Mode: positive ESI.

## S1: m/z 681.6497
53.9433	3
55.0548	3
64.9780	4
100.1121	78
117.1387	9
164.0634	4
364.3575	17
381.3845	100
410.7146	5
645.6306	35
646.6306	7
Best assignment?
Tentatively CCCCCCC(O)CCCCCCCCCCC(=O)NCCCCCCNC(=O)CCCCCCCCCCC(O)CCCCCC or a related isomer (C42H84N2O4, [M+H]+). Likely class: Fatty Acyls. Estimated probability 0.58. It comes off at 8.8 min.
Ranked candidates for C42H84N2O4 [M+H]+: 58% CCCCCCC(O)CCCCCCCCCCC(=O)NCCCCCCNC(=O)CCCCCCCCCCC(O)CCCCCC; 42% other
Fragment ions: 645.6306: C42H81N2O2+ (2 H2O lost); 381.3845: C24H49N2O+; 364.3575: C24H46NO+; 117.1387: C6H17N2+; 100.1121: C6H14N+

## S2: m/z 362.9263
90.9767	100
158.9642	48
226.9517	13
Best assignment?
Reads as salt cluster ion (C5H5O10Na6+). Estimated probability 0.94. It comes off at 8.8 min.

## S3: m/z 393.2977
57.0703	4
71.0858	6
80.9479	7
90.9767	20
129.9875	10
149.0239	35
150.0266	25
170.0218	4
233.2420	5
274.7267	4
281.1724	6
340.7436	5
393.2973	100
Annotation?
Likely formula C22H42O4 ([M+Na]+, ion C22H42NaO4+). It comes off at 8.8 min.

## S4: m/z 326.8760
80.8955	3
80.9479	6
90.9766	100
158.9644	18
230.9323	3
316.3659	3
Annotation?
Likely inorganic or metal-containing ion. Estimated probability 0.80. It comes off at 8.8 min.

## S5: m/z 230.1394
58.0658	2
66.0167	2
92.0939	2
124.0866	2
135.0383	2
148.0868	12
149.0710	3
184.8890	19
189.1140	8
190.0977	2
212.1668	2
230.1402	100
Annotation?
Ion formula C12H16N5+; adduct and structure open. It comes off at 8.8 min.

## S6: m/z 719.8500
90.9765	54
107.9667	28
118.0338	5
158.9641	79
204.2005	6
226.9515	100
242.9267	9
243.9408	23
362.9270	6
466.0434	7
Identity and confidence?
Reads as salt cluster ion (C9H9NO21Na11+). Estimated probability 0.83. It comes off at 8.9 min.

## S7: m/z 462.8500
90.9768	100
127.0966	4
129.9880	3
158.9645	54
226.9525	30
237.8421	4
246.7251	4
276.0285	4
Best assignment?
Reads as salt cluster ion (C4H8O10Cl2Na6K+). Estimated probability 0.87. It comes off at 8.9 min.

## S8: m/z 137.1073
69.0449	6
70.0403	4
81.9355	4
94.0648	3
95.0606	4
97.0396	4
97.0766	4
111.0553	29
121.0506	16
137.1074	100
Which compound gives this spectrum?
Best ion formula, uncertain: C8H13N2+. It comes off at 8.9 min.

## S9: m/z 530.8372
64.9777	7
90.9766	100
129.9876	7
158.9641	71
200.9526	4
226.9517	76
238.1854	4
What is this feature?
Reads as salt cluster ion (C5H9O12Cl2Na7K+). Estimated probability 0.85. It comes off at 8.9 min.

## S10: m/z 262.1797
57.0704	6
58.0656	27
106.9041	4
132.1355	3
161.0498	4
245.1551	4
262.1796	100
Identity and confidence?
Best ion formula, uncertain: C16H24NO2+. A better scan would help confirm this. Estimated probability 0.75. It comes off at 9.0 min.
Ranked candidates for C16H25NO3 [M+H-H2O]+: 23% Axomadol, COc1cccc(C2(O)CC(O)CCC2CN(C)C)c1; 77% other
Fragment ions: 262.1796: C16H24NO2+ precursor; 58.0656: C3H8N+; 57.0704: C4H9+

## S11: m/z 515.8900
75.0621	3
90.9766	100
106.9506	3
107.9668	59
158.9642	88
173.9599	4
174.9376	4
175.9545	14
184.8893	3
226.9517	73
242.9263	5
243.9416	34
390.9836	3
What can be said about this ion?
Likely inorganic or metal-containing ion. Estimated probability 0.80. It comes off at 9.0 min.

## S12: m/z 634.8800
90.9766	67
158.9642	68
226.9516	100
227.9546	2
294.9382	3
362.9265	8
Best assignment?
Likely inorganic or metal-containing ion. Estimated probability 0.80. It comes off at 9.0 min.

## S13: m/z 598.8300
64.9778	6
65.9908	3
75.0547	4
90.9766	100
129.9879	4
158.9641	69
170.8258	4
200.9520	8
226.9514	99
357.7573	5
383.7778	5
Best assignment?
Likely inorganic or metal-containing ion. Estimated probability 0.80. It comes off at 9.0 min.

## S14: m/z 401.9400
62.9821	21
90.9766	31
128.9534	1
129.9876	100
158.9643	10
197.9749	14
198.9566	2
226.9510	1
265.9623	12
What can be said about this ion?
Likely inorganic or metal-containing ion. Estimated probability 0.80. It comes off at 9.0 min.

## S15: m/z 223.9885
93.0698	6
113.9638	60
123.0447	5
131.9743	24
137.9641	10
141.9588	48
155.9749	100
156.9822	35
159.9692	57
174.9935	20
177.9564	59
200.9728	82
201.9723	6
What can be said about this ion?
Likely inorganic or metal-containing ion. Estimated probability 0.80. It comes off at 9.0 min.

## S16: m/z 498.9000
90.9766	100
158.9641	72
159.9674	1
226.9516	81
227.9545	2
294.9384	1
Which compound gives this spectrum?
Reads as salt cluster ion (C7H3O10F6Na6+). Estimated probability 0.96. It comes off at 9.1 min.

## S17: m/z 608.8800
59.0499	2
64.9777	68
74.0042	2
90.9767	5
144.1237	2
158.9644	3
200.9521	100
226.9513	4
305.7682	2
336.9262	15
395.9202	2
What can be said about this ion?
Likely inorganic or metal-containing ion. Estimated probability 0.80. It comes off at 9.1 min.

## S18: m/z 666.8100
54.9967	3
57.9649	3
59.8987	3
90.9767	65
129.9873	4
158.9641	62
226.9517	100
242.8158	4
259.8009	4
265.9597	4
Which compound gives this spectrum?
Likely inorganic or metal-containing ion. Estimated probability 0.80. It comes off at 9.1 min.

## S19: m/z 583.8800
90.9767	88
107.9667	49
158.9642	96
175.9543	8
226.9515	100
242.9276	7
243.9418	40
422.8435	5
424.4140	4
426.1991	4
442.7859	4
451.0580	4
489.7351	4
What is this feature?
Likely inorganic or metal-containing ion. Estimated probability 0.80. It comes off at 9.1 min.

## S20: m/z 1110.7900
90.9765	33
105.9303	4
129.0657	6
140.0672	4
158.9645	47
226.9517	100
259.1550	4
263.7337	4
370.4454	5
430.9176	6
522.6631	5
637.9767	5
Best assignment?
Reads as salt cluster ion (C16H12O28F6Na15+). Estimated probability 0.89. It comes off at 9.1 min.

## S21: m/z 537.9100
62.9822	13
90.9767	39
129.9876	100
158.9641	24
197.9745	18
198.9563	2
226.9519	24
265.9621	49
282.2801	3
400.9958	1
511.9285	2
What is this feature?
Likely inorganic or metal-containing ion. Estimated probability 0.80. It comes off at 9.1 min.

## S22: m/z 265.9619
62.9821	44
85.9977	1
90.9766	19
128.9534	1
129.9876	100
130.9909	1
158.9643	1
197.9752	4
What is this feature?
Likely inorganic or metal-containing ion. Estimated probability 0.80. It comes off at 9.2 min.

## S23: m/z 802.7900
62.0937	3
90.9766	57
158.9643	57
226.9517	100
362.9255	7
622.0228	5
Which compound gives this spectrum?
Reads as salt cluster ion (C9H13O20Cl2Na11K+). Estimated probability 0.70. It comes off at 9.2 min.

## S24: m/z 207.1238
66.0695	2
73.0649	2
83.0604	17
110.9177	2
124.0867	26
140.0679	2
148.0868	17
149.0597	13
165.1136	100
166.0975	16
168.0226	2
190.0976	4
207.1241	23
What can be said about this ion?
Likely formula C10H14N4O ([M+H]+, ion C10H15N4O+). Estimated probability 0.80. It comes off at 9.2 min.
Fragment ions: 207.1241: C10H15N4O+ precursor; 166.0975: C8H12N3O+ (C2H3N lost); 165.1136: C8H13N4+ (C2H2O lost); 148.0868: C8H10N3+ (C2H5NO lost); 124.0867: C6H10N3+ (C4H5NO lost); 83.0604: C4H7N2+ (C6H8N2O lost)

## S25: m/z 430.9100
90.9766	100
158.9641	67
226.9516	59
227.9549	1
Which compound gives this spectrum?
Likely inorganic or metal-containing ion. Estimated probability 0.80. It comes off at 9.2 min.

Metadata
Mass spectrometer: Q Exactive
Preparation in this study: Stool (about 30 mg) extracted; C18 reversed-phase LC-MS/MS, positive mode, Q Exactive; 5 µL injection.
Run details: material: standard mix; run type: standard; method: C18 reversed-phase, positive mode, Q Exactive
Study: SEED - Hyperbaric
Repository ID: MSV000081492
